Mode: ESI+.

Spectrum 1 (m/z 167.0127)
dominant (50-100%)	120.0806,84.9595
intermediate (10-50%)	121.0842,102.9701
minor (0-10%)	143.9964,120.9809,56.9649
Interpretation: Likely calcium adduct ion: CaC5H7N2O2+. (p = 0.86). RT = 363 s

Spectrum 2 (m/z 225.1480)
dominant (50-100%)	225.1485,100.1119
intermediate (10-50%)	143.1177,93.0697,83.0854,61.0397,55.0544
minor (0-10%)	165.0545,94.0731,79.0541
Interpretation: Ion formula probably C13H21O3+. This scan alone may not settle the call. RT = 364 s

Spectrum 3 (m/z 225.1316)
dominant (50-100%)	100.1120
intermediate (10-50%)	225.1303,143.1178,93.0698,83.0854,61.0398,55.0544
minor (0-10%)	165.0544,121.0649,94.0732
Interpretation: By mass alone: 143.1178 C7H15N2O+, 121.0649 C8H9O+, 100.1120 C6H14N+, 93.0698 C7H9+, 83.0854 C6H11+, 55.0544 C4H7+. No confident formula. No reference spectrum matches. RT = 364 s

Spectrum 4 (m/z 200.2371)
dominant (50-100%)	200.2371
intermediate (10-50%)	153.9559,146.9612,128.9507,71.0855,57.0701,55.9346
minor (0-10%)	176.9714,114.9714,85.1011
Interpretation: The ion is C13H30N+. RT = 366 s

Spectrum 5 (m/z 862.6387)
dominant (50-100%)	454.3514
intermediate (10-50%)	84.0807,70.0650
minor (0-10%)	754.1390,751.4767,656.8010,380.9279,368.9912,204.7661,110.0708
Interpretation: [2M+NH4]+ of C25H42O5; probably Cholic Acid, Methyl Ester, COC(=O)CCC(C)C1CCC2C3C(O)CC4CC(O)CCC4(C)C3CC(O)C12C or a near isomer. Likely class: Steroids and steroid derivatives. Another ion of the same compound would help confirm this. (p = 0.71). RT = 367 s.
Peak formulas, by exact mass: 70.0650 = C4H8N+; 84.0807 = C5H10N+; 454.3514 = C26H48NO5+

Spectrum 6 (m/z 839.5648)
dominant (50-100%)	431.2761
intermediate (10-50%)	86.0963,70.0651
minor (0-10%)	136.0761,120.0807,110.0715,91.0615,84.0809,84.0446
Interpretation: By mass alone: 136.0761 C8H10NO+, 120.0807 C8H10N+, 86.0963 C5H12N+, 84.0809 C5H10N+, 84.0446 C4H6NO+, 70.0651 C4H8N+. No confident formula. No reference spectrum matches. RT = 367 s

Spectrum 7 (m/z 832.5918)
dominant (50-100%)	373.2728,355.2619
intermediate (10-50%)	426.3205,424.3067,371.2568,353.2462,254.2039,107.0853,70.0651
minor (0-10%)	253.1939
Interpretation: Ion C48H82NO10+, likely [M+NH4]+ of C48H78O10; structure open. This scan alone may not settle the call. (p = 0.77). RT = 367 s.
Peak formulas, by exact mass: 107.0853 = C8H11+; 253.1939 = C19H25+; 254.2039 = C19H26+•; 353.2462 = C24H33O2+; 355.2619 = C24H35O2+; 371.2568 = C24H35O3+; 373.2728 = C24H37O3+; 424.3067 = C24H42NO5+; 426.3205 = C24H44NO5+

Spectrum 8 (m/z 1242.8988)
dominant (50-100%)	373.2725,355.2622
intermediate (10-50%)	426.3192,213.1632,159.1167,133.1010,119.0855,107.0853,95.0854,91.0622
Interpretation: By mass alone: 159.1167 C12H15+, 133.1010 C10H13+, 119.0855 C9H11+, 107.0853 C8H11+, 95.0854 C7H11+. No confident formula. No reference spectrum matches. RT = 367 s

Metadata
Organism: Mus musculus
Mass spectrometer: Q Exactive
Preparation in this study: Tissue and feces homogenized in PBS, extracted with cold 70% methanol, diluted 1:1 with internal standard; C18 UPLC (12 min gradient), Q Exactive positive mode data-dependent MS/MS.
Material: liver
Genotype: Baat knockout
Extract: 70% methanol
Study: BAAT knockout mouse metabolome
Accession: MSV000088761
